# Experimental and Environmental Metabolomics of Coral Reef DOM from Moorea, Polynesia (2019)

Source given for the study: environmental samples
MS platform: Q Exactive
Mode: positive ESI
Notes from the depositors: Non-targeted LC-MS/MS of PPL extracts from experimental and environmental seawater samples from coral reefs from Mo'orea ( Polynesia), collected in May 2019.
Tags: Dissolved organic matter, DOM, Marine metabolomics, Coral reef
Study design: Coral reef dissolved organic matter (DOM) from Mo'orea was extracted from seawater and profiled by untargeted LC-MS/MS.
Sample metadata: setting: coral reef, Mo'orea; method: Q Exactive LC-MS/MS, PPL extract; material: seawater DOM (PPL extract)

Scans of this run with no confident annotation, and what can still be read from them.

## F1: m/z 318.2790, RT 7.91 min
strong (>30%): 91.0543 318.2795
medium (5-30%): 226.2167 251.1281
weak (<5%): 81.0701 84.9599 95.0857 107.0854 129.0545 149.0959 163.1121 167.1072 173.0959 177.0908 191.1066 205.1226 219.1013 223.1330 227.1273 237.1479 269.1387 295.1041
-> C21H36NO+; most likely C21H36NO as [M]+. No structure assigned. Likely class: Benzene and substituted derivatives. A better scan would help confirm this. (p = 0.86).
Chance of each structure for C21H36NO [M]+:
  CC(=O)CCCCCCCCCC[N+](C)(C)Cc1ccccc1 (in silico): 0.21
  none of these: 0.79

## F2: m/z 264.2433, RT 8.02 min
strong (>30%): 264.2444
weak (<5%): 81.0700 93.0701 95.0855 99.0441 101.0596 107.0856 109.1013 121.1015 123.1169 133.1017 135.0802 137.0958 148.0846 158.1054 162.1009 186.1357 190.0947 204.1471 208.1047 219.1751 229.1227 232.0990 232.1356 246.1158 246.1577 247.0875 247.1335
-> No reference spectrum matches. Formula: undetermined. Low-mass fragments fit 109.1013 C8H13+, 95.0855 C7H11+, 81.0700 C6H9+.

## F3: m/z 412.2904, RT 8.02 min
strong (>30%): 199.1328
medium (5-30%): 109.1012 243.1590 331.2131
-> C19H42NO8+; most likely C19H38O8 as [M+NH4]+. No structure assigned. A better scan would help confirm this. (p = 0.84)

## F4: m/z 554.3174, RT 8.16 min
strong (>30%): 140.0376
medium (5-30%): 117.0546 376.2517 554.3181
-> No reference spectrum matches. Ranked ion formulas (unconfirmed): C26H52NO7S2+ (score 0.15, explains 100%). Low-mass fragments fit 117.0546 C5H9O3+.

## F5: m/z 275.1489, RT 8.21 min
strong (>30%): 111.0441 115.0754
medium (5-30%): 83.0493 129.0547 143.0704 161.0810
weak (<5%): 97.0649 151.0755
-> C13H23O6+; most likely C13H22O6 as [M+H]+. No structure assigned. (p = 0.80)

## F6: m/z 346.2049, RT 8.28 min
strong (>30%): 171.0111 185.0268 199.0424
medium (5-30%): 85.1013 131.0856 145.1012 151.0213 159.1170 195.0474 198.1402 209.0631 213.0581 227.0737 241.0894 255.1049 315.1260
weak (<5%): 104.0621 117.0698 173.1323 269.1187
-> Main product ions: 185.0268 C8H9O3S+, 171.0111 C7H7O3S+. Tentative composition C17H32NO4S+. (p = 0.75)

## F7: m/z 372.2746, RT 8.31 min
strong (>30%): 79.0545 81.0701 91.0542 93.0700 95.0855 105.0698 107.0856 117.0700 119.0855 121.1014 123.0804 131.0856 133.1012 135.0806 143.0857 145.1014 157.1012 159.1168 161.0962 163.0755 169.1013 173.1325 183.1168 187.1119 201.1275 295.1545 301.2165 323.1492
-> C20H38NO5+; most likely C20H34O5 as [M+NH4]+. No structure assigned. (p = 0.83).
Chance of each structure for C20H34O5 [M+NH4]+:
  13,14-dihydro-15-keto-PGF2alpha (LMFA03010027), CCCCCC(=O)CCC1C(O)CC(O)C1CC=CCCCC(=O)O: 0.27
  none of these: 0.73

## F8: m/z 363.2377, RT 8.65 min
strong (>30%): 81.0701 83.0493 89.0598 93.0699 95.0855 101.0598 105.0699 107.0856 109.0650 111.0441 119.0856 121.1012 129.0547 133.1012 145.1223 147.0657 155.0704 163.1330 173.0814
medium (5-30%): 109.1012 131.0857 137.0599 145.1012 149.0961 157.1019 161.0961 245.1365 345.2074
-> Tentative composition C18H35O7+. (p = 0.57).
Chance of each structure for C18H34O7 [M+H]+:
  6-[2-(2,2-dibutoxyethoxy)ethoxy]-6-oxohexanoic acid, CCCCOC(COCCOC(=O)CCCCC(=O)O)OCCCC: 0.07
  2-[1-(1,1-dibutoxyethoxy)ethyl]hexanedioic acid, CCCCOC(C)(OCCCC)OC(C)C(CCCC(=O)O)C(=O)O: 0.06
  6-[1-(2,2-dibutoxyethoxy)ethoxy]-6-oxohexanoic acid, CCCCOC(COC(C)OC(=O)CCCCC(=O)O)OCCCC: 0.06
  6-[2-(1,2-dibutoxyethoxy)ethoxy]-6-oxohexanoic acid, CCCCOCC(OCCCC)OCCOC(=O)CCCCC(=O)O: 0.05
  6-(1,1-dibutoxy-2-ethoxyethoxy)-6-oxohexanoic acid, CCCCOC(COCC)(OCCCC)OC(=O)CCCCC(=O)O: 0.04
  none of these: 0.72

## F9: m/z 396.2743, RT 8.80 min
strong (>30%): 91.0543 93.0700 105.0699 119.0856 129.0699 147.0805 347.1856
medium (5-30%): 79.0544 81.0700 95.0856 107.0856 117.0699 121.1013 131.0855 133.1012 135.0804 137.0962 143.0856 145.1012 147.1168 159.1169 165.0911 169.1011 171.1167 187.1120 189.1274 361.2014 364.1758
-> C22H38NO5+; most likely C22H34O5 as [M+NH4]+. No structure assigned. (p = 0.83)

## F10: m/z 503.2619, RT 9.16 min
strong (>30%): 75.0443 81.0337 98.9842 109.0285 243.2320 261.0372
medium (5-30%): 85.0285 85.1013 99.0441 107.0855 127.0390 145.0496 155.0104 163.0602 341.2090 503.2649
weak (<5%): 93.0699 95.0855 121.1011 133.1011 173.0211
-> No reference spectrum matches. Ranked ion formulas (unconfirmed): C26H40NaO8+ (score 0.29, explains 100%). Low-mass fragments fit 109.0285 C6H5O2+, 81.0337 C5H5O+, 75.0443 C3H7O2+.

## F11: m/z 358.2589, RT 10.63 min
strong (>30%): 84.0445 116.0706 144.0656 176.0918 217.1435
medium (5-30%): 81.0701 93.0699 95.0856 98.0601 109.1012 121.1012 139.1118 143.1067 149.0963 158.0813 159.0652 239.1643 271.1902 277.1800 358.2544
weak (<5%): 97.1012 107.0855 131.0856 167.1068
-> C19H36NO5+; most likely C19H35NO5 as [M+H]+. No structure assigned. Likely class: Carboxylic acids and derivatives. (p = 0.94).
Chance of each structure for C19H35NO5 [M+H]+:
  dimethyl (2S)-2-(dodecanoylamino)pentanedioate, CCCCCCCCCCCC(=O)NC(CCC(=O)OC)C(=O)OC: 0.30
  none of these: 0.70

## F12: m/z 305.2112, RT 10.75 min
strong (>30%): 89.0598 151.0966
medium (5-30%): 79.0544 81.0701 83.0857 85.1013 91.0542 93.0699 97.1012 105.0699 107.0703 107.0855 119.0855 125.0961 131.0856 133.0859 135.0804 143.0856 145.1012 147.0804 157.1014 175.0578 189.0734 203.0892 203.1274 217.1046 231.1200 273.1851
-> C19H29O3+; most likely C19H28O3 as [M+H]+. No structure assigned. (p = 0.72)

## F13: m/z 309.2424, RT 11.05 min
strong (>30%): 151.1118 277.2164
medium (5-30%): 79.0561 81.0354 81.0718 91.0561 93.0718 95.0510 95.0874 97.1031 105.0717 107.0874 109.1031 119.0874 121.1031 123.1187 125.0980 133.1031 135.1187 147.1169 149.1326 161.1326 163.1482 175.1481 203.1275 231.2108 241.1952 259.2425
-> Composition C19H33O3+; not identified further. A better scan would help confirm this.

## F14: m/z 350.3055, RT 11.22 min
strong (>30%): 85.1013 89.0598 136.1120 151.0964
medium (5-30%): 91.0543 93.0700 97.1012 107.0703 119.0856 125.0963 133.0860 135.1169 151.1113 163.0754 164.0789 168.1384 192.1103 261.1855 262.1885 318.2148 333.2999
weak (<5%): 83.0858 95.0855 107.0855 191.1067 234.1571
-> Tentative composition C22H40NO2+. Another ion of the same compound would help confirm this. (p = 0.55)

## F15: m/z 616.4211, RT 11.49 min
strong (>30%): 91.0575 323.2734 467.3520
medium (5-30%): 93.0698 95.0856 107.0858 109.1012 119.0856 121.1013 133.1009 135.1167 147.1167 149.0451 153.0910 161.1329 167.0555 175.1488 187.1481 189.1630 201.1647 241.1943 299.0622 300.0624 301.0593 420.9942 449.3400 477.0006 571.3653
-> C36H58NO7+; most likely C36H54O7 as [M+NH4]+. No structure assigned. (p = 0.83)
